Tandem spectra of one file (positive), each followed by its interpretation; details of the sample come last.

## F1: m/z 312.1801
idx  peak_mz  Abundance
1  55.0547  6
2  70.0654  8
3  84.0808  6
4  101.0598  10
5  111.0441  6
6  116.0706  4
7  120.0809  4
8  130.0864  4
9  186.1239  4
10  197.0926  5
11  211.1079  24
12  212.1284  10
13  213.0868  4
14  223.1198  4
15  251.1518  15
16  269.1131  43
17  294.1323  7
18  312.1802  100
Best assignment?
Ion formula probably C16H26NO5+. This spectrum alone may not be enough to confirm it. Retention time: 29 s.

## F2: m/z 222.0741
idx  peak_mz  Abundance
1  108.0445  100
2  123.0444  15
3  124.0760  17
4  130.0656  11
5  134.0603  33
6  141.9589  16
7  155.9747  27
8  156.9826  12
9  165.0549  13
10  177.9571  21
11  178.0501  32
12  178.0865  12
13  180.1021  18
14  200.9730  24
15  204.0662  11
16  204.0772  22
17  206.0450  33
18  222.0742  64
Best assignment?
Ion formula C9H13NNaO4+; adduct and structure open. This ion alone may not settle the call. Retention time: 43 s.

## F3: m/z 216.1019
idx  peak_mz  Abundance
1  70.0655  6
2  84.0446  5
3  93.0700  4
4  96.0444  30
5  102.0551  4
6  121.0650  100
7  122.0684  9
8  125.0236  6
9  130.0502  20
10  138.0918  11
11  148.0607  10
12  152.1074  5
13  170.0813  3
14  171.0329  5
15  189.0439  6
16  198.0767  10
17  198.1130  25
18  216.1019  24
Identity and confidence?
Ion formula probably C13H14NO2+. Estimated probability 0.62. Retention time: 47 s.
Assigned peaks: 70.0655: C4H8N+; 84.0446: C4H6NO+; 93.0700: C7H9+; 96.0444: C5H6NO+; 121.0650: C8H9O+ (C5H5NO lost); 216.1019: C13H14NO2+ (precursor)
